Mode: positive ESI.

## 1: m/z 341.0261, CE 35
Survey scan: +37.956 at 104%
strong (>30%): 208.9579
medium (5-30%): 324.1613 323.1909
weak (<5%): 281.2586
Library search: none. Tentative formulas, best first: C13H13N2O5S2+ (score 0.12, explains 37%). Elutes at 700 s.

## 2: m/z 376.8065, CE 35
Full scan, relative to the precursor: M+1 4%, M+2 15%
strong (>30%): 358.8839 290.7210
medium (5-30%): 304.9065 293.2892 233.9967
Likely inorganic or metal-containing ion. (p = 0.65). Elutes at 692 s.

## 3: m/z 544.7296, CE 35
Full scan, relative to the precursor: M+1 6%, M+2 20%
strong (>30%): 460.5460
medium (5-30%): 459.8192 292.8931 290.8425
Likely inorganic or metal-containing ion. (p = 0.65). Elutes at 686 s.

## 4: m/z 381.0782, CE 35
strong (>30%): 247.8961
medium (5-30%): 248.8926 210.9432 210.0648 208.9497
Likely inorganic or metal-containing ion. (p = 0.65). Elutes at 699 s.

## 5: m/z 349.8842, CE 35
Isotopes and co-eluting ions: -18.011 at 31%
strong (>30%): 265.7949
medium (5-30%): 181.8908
Likely inorganic or metal-containing ion. (p = 0.65). Elutes at 696 s.

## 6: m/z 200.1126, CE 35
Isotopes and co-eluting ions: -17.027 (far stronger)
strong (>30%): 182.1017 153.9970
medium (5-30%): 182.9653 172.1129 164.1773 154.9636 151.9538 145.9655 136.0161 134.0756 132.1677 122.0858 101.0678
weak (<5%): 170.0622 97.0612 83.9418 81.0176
Tentative composition C6H18NO6+. Much of the strong signal is not assigned to this ion. Elutes at 743 s.

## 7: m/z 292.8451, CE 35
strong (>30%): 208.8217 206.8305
Likely inorganic or metal-containing ion. (p = 0.65). Elutes at 683 s.

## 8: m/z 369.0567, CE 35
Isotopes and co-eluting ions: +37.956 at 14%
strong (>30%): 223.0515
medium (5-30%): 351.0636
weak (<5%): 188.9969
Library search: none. Tentative formulas, best first: C11H15N4NaO7P+ (score 0.29, explains 49%). Elutes at 703 s.

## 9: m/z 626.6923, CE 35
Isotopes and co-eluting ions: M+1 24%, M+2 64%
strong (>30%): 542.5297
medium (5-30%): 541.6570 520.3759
Likely inorganic or metal-containing ion. (p = 0.65). Elutes at 676 s.

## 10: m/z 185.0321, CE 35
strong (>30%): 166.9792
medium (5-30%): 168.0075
Likely inorganic or metal-containing ion. A better scan would help confirm this. (p = 0.78). Elutes at 702 s.

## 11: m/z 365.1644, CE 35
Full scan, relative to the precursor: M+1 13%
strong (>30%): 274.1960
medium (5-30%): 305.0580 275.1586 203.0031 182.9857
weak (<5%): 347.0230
Tentative composition C12H29O12+. Another ion of the same compound would help confirm this. Much of the strong signal is not assigned to this ion. Elutes at 738 s.

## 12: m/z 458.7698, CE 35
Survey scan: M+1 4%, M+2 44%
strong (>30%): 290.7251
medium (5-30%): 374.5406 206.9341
Likely inorganic or metal-containing ion. A better scan would help confirm this. (p = 0.78). Elutes at 676 s.

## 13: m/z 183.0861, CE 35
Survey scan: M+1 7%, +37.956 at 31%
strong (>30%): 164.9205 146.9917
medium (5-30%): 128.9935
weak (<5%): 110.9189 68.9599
Tentative composition C6H15O6+. A better scan would help confirm this. Much of the strong signal is not assigned to this ion. Elutes at 735 s.

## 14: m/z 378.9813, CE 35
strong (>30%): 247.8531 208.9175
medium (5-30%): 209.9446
Likely inorganic or metal-containing ion. (p = 0.65). Elutes at 699 s.

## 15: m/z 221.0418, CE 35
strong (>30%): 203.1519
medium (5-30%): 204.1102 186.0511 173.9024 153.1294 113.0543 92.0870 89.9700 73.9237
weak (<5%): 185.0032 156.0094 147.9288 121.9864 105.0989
Tentative composition C6H14KO6+. Another ion of the same compound would help confirm this. Much of the strong signal is not assigned to this ion. Elutes at 736 s.

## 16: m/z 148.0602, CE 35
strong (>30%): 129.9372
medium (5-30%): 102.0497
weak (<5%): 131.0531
Tentative composition C5H10NO4+. A better scan would help confirm this. Much of the strong signal is not assigned to this ion. Elutes at 724 s.

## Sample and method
Listed for the study as a whole: Petroselinum crispum, blank sample
Acquired on: LTQ-FT (Thermo Fisher Scientific)
Sample metadata: cultivar: Paramount; treatment: greenhouse grown; organism: Petroselinum crispum; tissue: shoot
Title: LC-MS analysis of parsley
Accession: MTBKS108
